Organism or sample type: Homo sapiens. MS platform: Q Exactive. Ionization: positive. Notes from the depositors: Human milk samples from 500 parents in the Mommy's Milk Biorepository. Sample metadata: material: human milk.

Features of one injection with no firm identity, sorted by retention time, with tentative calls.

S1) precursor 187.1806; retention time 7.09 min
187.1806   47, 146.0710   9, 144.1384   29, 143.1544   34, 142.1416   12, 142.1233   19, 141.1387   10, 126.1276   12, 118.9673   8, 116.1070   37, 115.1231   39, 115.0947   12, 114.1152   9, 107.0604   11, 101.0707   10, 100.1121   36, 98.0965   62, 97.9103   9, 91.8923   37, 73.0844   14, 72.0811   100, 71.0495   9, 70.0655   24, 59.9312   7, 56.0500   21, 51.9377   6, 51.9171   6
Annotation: Mass differences fit C2H7N to 142.1233. Fragments: 143.1544 C8H19N2+, 116.1070 C6H14NO+, 115.1231 C6H15N2+, 100.1121 C6H14N+, 98.0965 C6H12N+, 72.0811 C4H10N+. Ion formula probably C10H23N2O+.

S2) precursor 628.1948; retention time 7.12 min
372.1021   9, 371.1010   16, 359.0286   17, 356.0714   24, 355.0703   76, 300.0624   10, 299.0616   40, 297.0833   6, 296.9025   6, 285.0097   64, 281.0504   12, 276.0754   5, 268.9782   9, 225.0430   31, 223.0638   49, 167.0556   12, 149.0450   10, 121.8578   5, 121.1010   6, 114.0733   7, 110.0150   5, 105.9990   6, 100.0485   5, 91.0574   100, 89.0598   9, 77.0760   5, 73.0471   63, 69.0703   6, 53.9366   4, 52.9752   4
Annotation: Small ions: 149.0450 C5H9O5+, 121.1010 C9H13+, 89.0598 C4H9O2+, 69.0703 C5H9+. No formula scored well. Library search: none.

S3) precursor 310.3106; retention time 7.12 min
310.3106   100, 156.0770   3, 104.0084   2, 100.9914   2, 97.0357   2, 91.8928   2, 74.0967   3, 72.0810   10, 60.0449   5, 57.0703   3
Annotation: Tentatively the lipid FA 16:0 amide of pyrrolidine (C20H39NO, [M+H]+).

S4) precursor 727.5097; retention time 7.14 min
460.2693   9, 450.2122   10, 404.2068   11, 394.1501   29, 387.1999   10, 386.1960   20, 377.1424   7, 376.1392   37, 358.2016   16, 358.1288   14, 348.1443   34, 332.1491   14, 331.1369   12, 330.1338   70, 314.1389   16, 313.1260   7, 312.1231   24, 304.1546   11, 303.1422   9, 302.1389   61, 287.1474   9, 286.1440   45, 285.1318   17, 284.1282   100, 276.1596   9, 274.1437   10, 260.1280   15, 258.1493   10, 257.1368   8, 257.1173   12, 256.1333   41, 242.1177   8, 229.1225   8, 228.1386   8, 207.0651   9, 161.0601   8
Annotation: Formula candidates: C39H71N2O10+ (score 0.18, explains 89%). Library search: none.

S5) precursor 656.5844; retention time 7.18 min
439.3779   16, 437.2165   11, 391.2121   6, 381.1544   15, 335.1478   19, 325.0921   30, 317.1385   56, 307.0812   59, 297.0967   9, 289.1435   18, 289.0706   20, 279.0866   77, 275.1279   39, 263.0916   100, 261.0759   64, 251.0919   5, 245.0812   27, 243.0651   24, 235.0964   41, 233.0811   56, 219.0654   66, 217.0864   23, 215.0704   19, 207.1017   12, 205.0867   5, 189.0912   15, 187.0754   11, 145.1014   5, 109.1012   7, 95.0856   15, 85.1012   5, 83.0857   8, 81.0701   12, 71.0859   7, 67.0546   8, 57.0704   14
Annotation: Peaks explained: 439.3779 C27H51O4+, 95.0856 C7H11+. Composition C39H78NO6+; not identified further.

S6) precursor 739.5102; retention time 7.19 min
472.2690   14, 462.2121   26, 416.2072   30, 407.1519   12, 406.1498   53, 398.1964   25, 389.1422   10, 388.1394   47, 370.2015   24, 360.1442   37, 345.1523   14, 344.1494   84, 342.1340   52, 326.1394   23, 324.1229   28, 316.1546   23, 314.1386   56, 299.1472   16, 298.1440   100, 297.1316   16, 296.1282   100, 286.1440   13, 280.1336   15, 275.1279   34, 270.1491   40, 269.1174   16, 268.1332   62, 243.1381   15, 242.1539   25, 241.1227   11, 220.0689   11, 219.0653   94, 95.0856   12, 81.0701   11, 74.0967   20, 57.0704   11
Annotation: Small ions: 95.0856 C7H11+, 81.0701 C6H9+, 74.0967 C4H12N+. No formula scored well. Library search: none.

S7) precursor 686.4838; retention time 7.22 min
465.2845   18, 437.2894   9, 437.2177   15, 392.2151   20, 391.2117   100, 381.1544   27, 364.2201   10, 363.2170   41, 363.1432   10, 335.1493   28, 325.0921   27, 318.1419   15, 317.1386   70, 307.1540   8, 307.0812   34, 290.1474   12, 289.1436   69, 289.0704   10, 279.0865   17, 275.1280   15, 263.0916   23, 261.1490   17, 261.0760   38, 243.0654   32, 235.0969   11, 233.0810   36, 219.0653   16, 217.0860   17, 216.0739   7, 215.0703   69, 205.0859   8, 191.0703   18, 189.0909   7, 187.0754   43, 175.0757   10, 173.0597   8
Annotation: Ion formula probably C37H68NO10+. A better scan would help confirm this.

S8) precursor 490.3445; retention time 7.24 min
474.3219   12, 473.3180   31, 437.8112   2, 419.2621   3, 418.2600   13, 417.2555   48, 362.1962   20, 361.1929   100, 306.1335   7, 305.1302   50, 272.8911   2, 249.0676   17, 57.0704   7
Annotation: Mass differences fit NH3 to 473.3180. Ion formula probably C29H49NO3P+. A better scan would help confirm this.
Candidates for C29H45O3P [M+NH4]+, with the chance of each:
  bis(2,4-ditert-butylphenyl) methyl phosphite, COP(Oc1ccc(C(C)(C)C)cc1C(C)(C)C)Oc1ccc(C(C)(C)C)cc1C(C)(C)C: 0.29
  CC(C)(C)c1ccc(OP(C)(=O)Oc2ccc(C(C)(C)C)cc2C(C)(C)C)c(C(C)(C)C)c1: 0.08
  other: 0.63

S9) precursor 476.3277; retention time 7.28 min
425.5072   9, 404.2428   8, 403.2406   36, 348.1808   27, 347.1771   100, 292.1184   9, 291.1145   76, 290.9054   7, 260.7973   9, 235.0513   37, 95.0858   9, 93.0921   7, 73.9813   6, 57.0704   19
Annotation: [M+NH4]+ of C28H43O3P; best candidate, uncertain: bis(2,4-ditert-butylphenyl) hydrogen phosphite, CC(C)(C)c1ccc(OP(O)Oc2ccc(C(C)(C)C)cc2C(C)(C)C)c(C(C)(C)C)c1. Likely class: Benzene and substituted derivatives.
Candidates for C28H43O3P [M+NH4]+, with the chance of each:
  bis(2,4-ditert-butylphenyl) hydrogen phosphite, CC(C)(C)c1ccc(OP(O)Oc2ccc(C(C)(C)C)cc2C(C)(C)C)c(C(C)(C)C)c1: 0.57
  other: 0.43

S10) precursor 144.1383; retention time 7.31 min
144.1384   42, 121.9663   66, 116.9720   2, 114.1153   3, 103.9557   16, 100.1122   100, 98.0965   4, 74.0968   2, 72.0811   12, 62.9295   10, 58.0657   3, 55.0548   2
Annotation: Assigned ions: 100.1122 C6H14N+, 72.0811 C4H10N+. C8H18NO+; most likely C8H17NO as [M+H]+. No structure assigned.

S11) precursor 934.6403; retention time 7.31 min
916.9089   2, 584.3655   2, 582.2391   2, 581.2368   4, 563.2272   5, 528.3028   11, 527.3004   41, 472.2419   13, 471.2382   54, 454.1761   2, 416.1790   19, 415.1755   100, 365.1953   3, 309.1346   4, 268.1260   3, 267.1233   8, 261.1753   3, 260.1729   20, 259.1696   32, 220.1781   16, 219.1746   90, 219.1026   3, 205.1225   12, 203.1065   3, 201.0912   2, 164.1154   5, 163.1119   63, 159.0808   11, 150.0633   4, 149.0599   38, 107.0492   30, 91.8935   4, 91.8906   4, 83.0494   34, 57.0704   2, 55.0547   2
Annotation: [M+NH4]+ of C56H84O10; best candidate, uncertain: CC(C)(C)c1cc(CCC(=O)OCC(CO)(COC(=O)CCc2cc(C(C)(C)C)c(O)c(C(C)(C)C)c2)COC(=O)CCc2cc(C(C)(C)C)c(O)c(C(C)(C)C)c2)cc(C(C)(C)C)c1O.
Candidates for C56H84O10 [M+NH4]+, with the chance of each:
  CC(C)(C)c1cc(CCC(=O)OCC(CO)(COC(=O)CCc2cc(C(C)(C)C)c(O)c(C(C)(C)C)c2)COC(=O)CCc2cc(C(C)(C)C)c(O)c(C(C)(C)C)c2)cc(C(C)(C)C)c1O: 0.68
  other: 0.32

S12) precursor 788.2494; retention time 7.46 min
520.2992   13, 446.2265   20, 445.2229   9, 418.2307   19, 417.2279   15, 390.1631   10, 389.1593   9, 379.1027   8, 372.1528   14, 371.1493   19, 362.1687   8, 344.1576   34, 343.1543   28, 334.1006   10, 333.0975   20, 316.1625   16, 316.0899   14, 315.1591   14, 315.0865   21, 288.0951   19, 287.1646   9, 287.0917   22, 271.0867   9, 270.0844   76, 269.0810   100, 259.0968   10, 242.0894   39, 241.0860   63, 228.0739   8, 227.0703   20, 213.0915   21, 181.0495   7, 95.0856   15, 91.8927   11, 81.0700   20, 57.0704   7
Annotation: Small ions: 95.0856 C7H11+, 81.0700 C6H9+. No formula scored well. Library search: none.

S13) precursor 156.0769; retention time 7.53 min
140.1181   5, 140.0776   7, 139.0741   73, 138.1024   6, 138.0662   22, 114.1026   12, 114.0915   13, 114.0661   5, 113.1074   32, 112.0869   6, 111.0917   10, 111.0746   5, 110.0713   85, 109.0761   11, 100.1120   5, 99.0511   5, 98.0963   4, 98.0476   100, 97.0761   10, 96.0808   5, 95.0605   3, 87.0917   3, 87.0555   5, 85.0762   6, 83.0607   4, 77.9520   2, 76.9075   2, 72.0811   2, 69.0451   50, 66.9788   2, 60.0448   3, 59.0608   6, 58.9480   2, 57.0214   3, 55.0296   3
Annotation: Mass differences fit H2O to 138.0662, CH2O2 to 110.0713. [M+H]+ of C6H9N3O2, probably histidine, NC(Cc1c[nH]cn1)C(=O)O.
Candidates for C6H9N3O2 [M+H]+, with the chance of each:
  histidine, NC(Cc1c[nH]cn1)C(=O)O: 0.76
  other: 0.24

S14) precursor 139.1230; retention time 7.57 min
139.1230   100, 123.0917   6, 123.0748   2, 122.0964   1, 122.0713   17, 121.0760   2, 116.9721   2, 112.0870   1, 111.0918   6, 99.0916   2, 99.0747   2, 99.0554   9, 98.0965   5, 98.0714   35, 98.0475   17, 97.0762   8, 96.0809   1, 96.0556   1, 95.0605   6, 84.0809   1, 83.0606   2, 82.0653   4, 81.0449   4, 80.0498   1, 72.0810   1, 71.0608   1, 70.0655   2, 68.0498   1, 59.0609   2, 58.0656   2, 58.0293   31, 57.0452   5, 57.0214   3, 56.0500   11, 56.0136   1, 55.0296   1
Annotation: Mass differences fit C2H4 to 111.0918, C3H6 to 97.0762. Ion formula probably C8H15N2+. The call may need more than this one scan.

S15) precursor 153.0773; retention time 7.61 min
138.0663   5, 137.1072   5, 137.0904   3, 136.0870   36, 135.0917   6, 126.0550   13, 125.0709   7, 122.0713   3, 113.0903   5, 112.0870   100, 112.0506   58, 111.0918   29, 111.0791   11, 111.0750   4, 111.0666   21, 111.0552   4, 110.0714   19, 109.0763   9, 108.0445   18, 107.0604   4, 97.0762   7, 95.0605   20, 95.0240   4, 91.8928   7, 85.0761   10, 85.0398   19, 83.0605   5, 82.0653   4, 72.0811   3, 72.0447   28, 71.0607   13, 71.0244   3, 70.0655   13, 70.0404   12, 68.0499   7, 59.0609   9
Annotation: Mass differences fit C2H2O to 111.0666, HNCO to 110.0714. Ion formula probably C6H9N4O+.

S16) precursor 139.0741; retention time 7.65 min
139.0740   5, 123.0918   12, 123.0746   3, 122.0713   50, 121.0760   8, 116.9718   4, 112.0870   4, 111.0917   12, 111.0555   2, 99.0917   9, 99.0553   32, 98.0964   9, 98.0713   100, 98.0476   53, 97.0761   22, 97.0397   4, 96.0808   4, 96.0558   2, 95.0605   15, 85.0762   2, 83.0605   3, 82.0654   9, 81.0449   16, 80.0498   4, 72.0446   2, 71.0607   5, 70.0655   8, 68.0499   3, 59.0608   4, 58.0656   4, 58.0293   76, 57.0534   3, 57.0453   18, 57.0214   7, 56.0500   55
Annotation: Small ions: 122.0713 C6H8N3+, 99.0553 C4H7N2O+, 98.0713 C4H8N3+, 97.0761 C5H9N2+, 81.0449 C4H5N2+. No formula scored well. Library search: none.
